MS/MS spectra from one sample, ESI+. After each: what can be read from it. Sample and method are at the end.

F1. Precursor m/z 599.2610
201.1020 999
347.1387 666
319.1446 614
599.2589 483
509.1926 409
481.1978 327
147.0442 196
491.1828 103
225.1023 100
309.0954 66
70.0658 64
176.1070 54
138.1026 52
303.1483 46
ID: Low-mass fragments fit 138.1026 C7H12N3+, 70.0658 C4H8N+. No confident formula. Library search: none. Observed at 4.4 min.

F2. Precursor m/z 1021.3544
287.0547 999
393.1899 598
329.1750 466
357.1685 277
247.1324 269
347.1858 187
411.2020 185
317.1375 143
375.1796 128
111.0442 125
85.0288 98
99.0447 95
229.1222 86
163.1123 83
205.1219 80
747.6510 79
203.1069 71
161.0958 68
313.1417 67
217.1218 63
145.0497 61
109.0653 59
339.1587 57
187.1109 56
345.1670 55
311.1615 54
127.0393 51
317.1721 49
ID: Likely formula C48H60O24 ([M+H]+, ion C48H61O24+). (p = 0.79). Observed at 4.7 min.
Peaks: 85.0288 C4H5O2+ | 99.0447 C5H7O2+ | 109.0653 C7H9O+ | 111.0442 C6H7O2+ | 127.0393 C6H7O3+ | 145.0497 C6H9O4+ | 161.0958 C11H13O+ | 163.1123 C11H15O+ | 187.1109 C13H15O+ | 203.1069 C13H15O2+ | 205.1219 C13H17O2+ | 217.1218 C14H17O2+ | 229.1222 C15H17O2+ | 247.1324 C15H19O3+ | 287.0547 C15H11O6+ | 317.1375 C18H21O5+ | 329.1750 C20H25O4+ | 339.1587 C21H23O4+ | 347.1858 C20H27O5+ | 357.1685 C21H25O5+ | 375.1796 C21H27O6+ | 393.1899 C21H29O7+ | 411.2020 C21H31O8+

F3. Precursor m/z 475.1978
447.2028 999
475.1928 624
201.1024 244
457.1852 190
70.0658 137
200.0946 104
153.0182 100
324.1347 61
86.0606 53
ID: Losses from the precursor: CO to 447.2028. Low-mass fragments fit 86.0606 C4H8NO+, 70.0658 C4H8N+. Formula candidates: C26H27N4O5+, score 0.34. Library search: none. Observed at 4.5 min.

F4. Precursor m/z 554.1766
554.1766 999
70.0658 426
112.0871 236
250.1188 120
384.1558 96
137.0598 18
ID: Low-mass fragments fit 70.0658 C4H8N+. Formula candidates: C27H28N3O10+, score 0.12. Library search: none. Observed at 4.4 min.

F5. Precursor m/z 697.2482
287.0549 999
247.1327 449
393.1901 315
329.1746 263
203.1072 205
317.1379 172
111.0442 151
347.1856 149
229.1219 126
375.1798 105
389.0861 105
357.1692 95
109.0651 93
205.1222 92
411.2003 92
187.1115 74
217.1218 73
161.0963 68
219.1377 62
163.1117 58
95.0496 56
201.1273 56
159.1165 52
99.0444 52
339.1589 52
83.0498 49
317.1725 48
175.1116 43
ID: Ion formula probably C36H41O14+. (p = 0.79). Observed at 4.7 min.
Peaks: 83.0498 C5H7O+ | 95.0496 C6H7O+ | 99.0444 C5H7O2+ | 109.0651 C7H9O+ | 111.0442 C6H7O2+ | 159.1165 C12H15+ | 161.0963 C11H13O+ | 163.1117 C11H15O+ | 175.1116 C12H15O+ | 187.1115 C13H15O+ | 201.1273 C14H17O+ | 203.1072 C13H15O2+ | 205.1222 C13H17O2+ | 217.1218 C14H17O2+ | 219.1377 C14H19O2+ | 229.1219 C15H17O2+ | 247.1327 C15H19O3+ | 287.0549 C15H11O6+ | 317.1379 C18H21O5+ | 329.1746 C20H25O4+ | 339.1589 C21H23O4+ | 347.1856 C20H27O5+ | 357.1692 C21H25O5+ | 375.1798 C21H27O6+ | 389.0861 C19H17O9+ | 393.1901 C21H29O7+ | 411.2003 C21H31O8+

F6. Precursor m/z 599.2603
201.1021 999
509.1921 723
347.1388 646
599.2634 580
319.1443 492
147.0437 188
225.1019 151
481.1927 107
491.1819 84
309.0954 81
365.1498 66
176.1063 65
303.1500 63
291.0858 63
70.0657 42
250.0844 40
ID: Formula candidates: C31H39N2O10+, score 0.11. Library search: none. Observed at 4.3 min.

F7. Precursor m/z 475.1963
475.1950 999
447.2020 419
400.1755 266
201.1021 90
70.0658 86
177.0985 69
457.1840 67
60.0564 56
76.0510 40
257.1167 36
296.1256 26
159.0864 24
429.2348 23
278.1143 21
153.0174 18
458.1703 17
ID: Ion formula probably C26H27N4O5+. A better scan would help confirm this. (p = 0.76). Observed at 4.4 min.
Peaks: 70.0658 C4H8N+ | 177.0985 C5H13N4O3+ | 201.1021 C12H13N2O+ | 257.1167 C16H17O3+ | 278.1143 C13H16N3O4+ | 296.1256 C13H18N3O5+ | 400.1755 C20H24N4O5+• | 447.2020 C25H27N4O4+ | 458.1703 C26H24N3O5+ | 475.1950 C26H27N4O5+ precursor

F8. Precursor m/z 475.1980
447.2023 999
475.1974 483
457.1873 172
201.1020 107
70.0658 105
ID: Likely formula C26H26N4O5 ([M+H]+, ion C26H27N4O5+). (p = 0.76). Observed at 4.5 min.
Peaks: 70.0658 C4H8N+ | 201.1020 C12H13N2O+ | 447.2023 C25H27N4O4+ | 457.1873 C26H25N4O4+ | 475.1974 C26H27N4O5+ precursor

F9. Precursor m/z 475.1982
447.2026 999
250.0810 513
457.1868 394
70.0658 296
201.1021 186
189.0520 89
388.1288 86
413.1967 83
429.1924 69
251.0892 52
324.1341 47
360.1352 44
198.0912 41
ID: Losses from the precursor: H2O to 457.1868, CO to 447.2026. Low-mass fragments fit 70.0658 C4H8N+. No confident formula. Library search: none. Observed at 4.6 min.

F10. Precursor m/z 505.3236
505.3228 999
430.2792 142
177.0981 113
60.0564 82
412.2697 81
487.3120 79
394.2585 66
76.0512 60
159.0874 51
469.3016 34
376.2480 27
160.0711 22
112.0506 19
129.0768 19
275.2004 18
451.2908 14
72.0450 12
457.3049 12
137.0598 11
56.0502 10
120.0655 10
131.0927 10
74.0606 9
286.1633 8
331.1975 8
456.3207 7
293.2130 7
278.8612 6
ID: Losses from the precursor: H2O to 487.3120, 2 H2O to 469.3016, 3 H2O to 451.2908. Low-mass fragments fit 120.0655 C4H10NO3+, 112.0506 C4H6N3O+, 74.0606 C3H8NO+, 72.0450 C3H6NO+, 56.0502 C3H6N+. Formula candidates: C23H45N4O8+, score 0.20. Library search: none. Observed at 4.3 min.

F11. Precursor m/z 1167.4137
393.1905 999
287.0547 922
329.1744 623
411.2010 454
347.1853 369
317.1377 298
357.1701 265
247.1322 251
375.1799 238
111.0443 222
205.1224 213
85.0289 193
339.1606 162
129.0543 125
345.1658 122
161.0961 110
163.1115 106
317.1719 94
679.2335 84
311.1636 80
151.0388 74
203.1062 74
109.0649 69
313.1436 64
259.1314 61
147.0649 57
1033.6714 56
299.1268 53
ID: Likely formula C26H36O14 ([2M+Na]+, ion C52H72NaO28+). Another ion of the same compound would help confirm this. (p = 0.76). Observed at 4.5 min.
Peaks: 85.0289 C4H5O2+ | 109.0649 C7H9O+ | 111.0443 C6H7O2+ | 129.0543 C6H9O3+ | 147.0649 C6H11O4+ | 151.0388 C8H7O3+ | 161.0961 C11H13O+ | 163.1115 C11H15O+ | 203.1062 C13H15O2+ | 205.1224 C13H17O2+ | 247.1322 C15H19O3+ | 259.1314 C14H20NaO3+ | 287.0547 C15H11O6+ | 313.1436 C19H21O4+ | 317.1719 C17H26NaO4+ | 329.1744 C20H25O4+ | 339.1606 C21H23O4+ | 347.1853 C20H27O5+ | 357.1701 C21H25O5+ | 679.2335 C34H40NaO13+

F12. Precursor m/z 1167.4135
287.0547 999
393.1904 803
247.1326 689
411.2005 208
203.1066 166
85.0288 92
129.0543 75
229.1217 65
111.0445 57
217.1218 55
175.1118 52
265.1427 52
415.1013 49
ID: Likely formula C26H36O14 ([2M+Na]+, ion C52H72NaO28+). Another ion of the same compound would help confirm this. (p = 0.79). Observed at 4.5 min.
Peaks: 85.0288 C4H5O2+ | 111.0445 C6H7O2+ | 129.0543 C6H9O3+ | 175.1118 C12H15O+ | 203.1066 C13H15O2+ | 217.1218 C14H17O2+ | 229.1217 C15H17O2+ | 247.1326 C15H19O3+ | 265.1427 C15H21O4+ | 287.0547 C15H11O6+

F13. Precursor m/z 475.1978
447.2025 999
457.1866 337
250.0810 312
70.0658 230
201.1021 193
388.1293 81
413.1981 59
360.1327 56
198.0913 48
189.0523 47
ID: Losses from the precursor: H2O to 457.1866, CO to 447.2025. Low-mass fragments fit 70.0658 C4H8N+. No confident formula. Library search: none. Observed at 4.6 min.

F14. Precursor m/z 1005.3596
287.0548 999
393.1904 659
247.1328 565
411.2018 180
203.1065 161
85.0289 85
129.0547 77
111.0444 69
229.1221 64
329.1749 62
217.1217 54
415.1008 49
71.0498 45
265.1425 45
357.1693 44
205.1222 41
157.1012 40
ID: Ion formula probably C44H62NO25+. What was isolated is the M+1 isotope of that ion. (p = 0.62). Observed at 4.7 min.

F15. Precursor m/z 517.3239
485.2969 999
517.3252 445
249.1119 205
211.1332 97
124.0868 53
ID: Losses from the precursor: CH4O to 485.2969. Low-mass fragments fit 124.0868 C6H10N3+. No confident formula. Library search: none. Observed at 4.4 min.

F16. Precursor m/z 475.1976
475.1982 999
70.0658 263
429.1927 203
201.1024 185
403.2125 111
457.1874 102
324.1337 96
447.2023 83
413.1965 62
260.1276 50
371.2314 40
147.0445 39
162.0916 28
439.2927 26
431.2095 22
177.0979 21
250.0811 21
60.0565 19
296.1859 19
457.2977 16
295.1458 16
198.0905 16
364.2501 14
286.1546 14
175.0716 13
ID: Ion formula probably C26H27N4O5+. (p = 0.65). Observed at 4.6 min.
Peaks: 70.0658 C4H8N+ | 147.0445 C9H7O2+ | 162.0916 C10H12NO+ | 175.0716 C6H11N2O4+ | 177.0979 C5H13N4O3+ | 201.1024 C12H13N2O+ | 250.0811 C11H12N3O4+ | 260.1276 C15H18NO3+ | 286.1546 C16H20N3O2+ | 295.1458 C18H19N2O2+ | 324.1337 C18H18N3O3+ | 403.2125 C24H27N4O2+ | 413.1965 C25H25N4O2+ | 429.1927 C25H25N4O3+ | 431.2095 C25H27N4O3+ | 447.2023 C25H27N4O4+ | 457.1874 C26H25N4O4+ | 475.1982 C26H27N4O5+ precursor

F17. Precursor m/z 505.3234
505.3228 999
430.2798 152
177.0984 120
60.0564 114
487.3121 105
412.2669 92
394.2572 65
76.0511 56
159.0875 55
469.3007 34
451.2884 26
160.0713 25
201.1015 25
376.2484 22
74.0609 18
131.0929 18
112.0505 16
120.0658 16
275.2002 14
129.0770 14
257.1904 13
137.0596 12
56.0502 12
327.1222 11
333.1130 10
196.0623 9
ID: Losses from the precursor: H2O to 487.3121, 2 H2O to 469.3007. Low-mass fragments fit 120.0658 C4H10NO3+, 112.0505 C4H6N3O+, 74.0609 C3H8NO+, 56.0502 C3H6N+. Formula candidates: C23H45N4O8+, score 0.18. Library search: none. Observed at 4.3 min.

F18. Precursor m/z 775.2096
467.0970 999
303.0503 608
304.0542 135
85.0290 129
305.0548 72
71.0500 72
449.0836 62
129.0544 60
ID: Likely formula C36H38O19 ([M+H]+, ion C36H39O19+). (p = 0.89). Observed at 4.3 min.
Peaks: 71.0500 C4H7O+ | 85.0290 C4H5O2+ | 129.0544 C6H9O3+ | 303.0503 C15H11O7+ | 467.0970 C24H19O10+

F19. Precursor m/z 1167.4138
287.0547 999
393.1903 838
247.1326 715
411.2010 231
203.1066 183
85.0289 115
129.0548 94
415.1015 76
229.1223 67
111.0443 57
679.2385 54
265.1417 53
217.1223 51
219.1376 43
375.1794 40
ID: Likely formula C26H36O14 ([2M+Na]+, ion C52H72NaO28+). Another ion of the same compound would help confirm this. (p = 0.74). Observed at 4.5 min.
Peaks: 85.0289 C4H5O2+ | 111.0443 C6H7O2+ | 129.0548 C6H9O3+ | 203.1066 C13H15O2+ | 217.1223 C14H17O2+ | 219.1376 C14H19O2+ | 229.1223 C15H17O2+ | 247.1326 C15H19O3+ | 265.1417 C13H22NaO4+ | 287.0547 C15H11O6+

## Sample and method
Species: Indigofera suffruticosa
Instrument: Orbitrap Fusion
This injection: setting: botanical garden, adult live plants
Title: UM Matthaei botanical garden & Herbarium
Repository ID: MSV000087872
